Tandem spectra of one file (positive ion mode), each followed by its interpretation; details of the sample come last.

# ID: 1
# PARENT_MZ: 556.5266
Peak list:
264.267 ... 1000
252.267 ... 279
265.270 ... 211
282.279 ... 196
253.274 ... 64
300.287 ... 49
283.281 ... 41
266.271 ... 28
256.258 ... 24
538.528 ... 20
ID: Tentatively the lipid Cer 34:0;O3 (C34H69NO4, [M+H]+). tR 542 s.
Peak formulas, by exact mass: 252.267 C17H34N+ | 264.267 C18H34N+ | 282.279 C18H36NO+ | 300.287 C18H38NO2+

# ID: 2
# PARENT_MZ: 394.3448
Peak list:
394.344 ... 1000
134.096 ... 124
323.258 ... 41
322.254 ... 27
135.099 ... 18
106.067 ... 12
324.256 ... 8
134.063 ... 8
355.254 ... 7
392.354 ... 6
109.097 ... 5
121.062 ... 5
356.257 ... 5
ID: Likely formula C28H43N ([M+H]+, ion C28H44N+). Class: Benzene and substituted derivatives. This scan alone may not settle the call. tR 522 s.
Peak formulas, by exact mass: 134.096 C9H12N+ | 322.254 C23H32N+ | 323.258 C23H33N+• | 394.344 C28H44N+ precursor
Possible structures for C28H43N [M+H]+ (probability): DODPA, CC(C)(C)CC(C)(C)c1ccc(Nc2ccc(C(C)(C)CC(C)(C)C)cc2)cc1 (0.30) | CCCCCC(C)(C)c1ccc(Nc2ccc(C(C)(C)CCCCC)cc2)cc1 (0.11) | CCC(C)(C)C(C)(C)c1ccc(Nc2ccc(C(C)(C)C(C)(C)CC)cc2)cc1 (0.04) | not listed (0.55)

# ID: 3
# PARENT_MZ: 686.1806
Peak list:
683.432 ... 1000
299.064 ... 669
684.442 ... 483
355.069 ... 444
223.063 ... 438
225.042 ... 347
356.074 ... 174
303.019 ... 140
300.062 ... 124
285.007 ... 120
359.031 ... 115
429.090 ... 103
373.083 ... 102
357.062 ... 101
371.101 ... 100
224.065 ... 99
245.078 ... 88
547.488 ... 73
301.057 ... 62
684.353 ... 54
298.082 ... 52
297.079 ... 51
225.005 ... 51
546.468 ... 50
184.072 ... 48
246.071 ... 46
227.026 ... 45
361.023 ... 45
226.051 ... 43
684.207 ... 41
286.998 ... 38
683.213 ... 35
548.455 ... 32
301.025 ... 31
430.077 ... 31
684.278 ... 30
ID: Reads as siloxane background ion. tR 546 s.

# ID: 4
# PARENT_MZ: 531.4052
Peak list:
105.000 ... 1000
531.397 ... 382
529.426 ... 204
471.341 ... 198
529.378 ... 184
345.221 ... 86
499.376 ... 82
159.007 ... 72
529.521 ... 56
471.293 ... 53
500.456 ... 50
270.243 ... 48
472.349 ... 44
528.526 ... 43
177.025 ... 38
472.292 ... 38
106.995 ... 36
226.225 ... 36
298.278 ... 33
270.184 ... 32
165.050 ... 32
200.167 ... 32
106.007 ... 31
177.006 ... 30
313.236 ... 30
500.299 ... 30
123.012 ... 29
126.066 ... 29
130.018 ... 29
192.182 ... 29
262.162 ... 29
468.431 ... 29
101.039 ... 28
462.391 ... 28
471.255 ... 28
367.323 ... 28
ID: Tentatively Didodecyl 3,3'-sulphinylbispropionate, CCCCCCCCCCCCOC(=O)CC[S+]([O-])CCC(=O)OCCCCCCCCCCCC or a related isomer (C30H58O5S, [M+H]+). tR 530 s.
Peak formulas, by exact mass: 105.000 C3H5O2S+
Possible structures for C30H58O5S [M+H]+ (probability): Didodecyl 3,3'-sulphinylbispropionate, CCCCCCCCCCCCOC(=O)CC[S+]([O-])CCC(=O)OCCCCCCCCCCCC (0.52) | CCCCCCCCCCCCOC(=O)CCSCC(O)C(=O)OCCCCCCCCCCCC (0.04) | not listed (0.44)

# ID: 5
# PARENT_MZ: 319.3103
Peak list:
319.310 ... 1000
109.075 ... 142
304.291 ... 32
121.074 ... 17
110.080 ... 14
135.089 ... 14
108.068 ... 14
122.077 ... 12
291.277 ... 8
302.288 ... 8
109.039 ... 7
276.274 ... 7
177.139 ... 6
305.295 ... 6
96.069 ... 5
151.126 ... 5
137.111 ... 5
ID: Tentative composition C21H39N2+. This scan alone may not settle the call. tR 525 s.
Peak formulas, by exact mass: 109.075 C6H9N2+ | 177.139 C11H17N2+ | 291.277 C19H35N2+ | 319.310 C21H39N2+ precursor

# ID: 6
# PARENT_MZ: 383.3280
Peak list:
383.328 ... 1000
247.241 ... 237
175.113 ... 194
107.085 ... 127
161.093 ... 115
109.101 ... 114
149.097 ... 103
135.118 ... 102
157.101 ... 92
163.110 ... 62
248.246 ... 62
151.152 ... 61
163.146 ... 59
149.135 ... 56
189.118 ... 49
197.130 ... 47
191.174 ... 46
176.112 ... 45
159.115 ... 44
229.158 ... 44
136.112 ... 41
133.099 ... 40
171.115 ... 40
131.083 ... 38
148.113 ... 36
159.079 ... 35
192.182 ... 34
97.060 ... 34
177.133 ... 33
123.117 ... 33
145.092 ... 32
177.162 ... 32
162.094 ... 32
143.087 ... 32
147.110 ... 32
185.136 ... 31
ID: Tentative composition C27H43O+. This scan alone may not settle the call. tR 542 s.

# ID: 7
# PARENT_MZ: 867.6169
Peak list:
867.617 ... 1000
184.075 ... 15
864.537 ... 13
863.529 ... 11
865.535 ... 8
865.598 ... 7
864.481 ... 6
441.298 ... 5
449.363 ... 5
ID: Tentative composition C48H88N2O9P+. tR 514 s.

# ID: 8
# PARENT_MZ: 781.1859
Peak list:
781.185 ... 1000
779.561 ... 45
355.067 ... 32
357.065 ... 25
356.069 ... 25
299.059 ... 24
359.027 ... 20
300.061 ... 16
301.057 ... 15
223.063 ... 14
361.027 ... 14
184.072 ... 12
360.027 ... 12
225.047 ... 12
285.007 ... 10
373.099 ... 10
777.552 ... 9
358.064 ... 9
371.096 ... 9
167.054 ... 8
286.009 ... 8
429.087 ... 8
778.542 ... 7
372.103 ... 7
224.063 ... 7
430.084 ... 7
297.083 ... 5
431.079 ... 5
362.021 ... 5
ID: Reads as siloxane background ion. tR 533 s.

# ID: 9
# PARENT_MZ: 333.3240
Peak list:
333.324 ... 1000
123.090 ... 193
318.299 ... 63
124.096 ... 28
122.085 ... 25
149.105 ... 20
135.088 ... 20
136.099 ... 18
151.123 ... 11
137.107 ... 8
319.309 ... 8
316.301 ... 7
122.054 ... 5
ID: Tentative composition C22H41N2+. This scan alone may not settle the call. tR 531 s.
Peak formulas, by exact mass: 123.090 C7H11N2+ | 137.107 C8H13N2+ | 151.123 C9H15N2+ | 333.324 C22H41N2+ precursor

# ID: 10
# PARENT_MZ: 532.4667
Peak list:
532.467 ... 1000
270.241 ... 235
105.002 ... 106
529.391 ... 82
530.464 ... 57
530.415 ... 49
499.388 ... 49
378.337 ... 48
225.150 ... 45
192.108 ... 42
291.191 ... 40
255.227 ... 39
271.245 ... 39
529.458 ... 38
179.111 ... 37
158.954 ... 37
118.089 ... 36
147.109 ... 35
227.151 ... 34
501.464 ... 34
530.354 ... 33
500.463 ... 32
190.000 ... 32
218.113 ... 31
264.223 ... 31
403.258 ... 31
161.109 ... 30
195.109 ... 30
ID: Ion formula C32H63NNaO3+; adduct and structure open. Another ion of the same compound would help confirm this. tR 535 s.

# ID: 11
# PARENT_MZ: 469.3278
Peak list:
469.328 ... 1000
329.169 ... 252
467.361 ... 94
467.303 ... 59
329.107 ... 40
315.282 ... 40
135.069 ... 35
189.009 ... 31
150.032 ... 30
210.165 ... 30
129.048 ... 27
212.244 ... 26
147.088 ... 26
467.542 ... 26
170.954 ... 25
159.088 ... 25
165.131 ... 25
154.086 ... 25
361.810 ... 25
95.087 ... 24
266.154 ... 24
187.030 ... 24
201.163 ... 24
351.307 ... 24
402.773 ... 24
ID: Tentative composition C28H46NaO4+. tR 523 s.

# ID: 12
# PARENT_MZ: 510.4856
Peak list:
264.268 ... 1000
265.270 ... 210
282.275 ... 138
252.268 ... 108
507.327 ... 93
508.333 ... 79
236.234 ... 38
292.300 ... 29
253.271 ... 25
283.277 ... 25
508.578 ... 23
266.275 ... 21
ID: Probably Cer 32:1;O2, C32H63NO3, as [M+H]+. This scan alone may not settle the call. tR 535 s.
Peak formulas, by exact mass: 252.268 C17H34N+ | 264.268 C18H34N+

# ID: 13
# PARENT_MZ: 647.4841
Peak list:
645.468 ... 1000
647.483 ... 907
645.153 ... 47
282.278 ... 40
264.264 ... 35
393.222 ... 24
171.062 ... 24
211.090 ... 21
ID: Tentative composition C37H68NaO7+. This scan alone may not settle the call. tR 534 s.

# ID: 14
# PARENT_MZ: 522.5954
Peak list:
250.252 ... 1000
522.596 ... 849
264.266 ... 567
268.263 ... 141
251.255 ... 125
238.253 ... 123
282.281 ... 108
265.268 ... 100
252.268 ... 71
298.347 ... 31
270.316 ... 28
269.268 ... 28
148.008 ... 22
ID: Ion formula C36H76N+; adduct and structure open. tR 547 s.

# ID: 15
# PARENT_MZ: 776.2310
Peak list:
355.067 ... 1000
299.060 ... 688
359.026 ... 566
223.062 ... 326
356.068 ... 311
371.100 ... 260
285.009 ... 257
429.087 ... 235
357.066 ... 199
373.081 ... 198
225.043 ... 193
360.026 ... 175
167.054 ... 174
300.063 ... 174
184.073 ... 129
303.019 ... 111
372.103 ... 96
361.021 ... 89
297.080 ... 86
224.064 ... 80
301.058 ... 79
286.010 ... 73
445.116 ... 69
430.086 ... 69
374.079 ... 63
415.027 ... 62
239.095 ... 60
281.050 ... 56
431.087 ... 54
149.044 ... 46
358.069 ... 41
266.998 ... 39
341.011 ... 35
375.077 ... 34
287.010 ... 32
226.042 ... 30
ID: Reads as siloxane background ion. tR 533 s.

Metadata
Source given for the study: animalia
Acquired on: maXis
Preparation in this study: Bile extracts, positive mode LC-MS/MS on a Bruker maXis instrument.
Material: bile
Method: positive mode LC-MS/MS, maXis
Data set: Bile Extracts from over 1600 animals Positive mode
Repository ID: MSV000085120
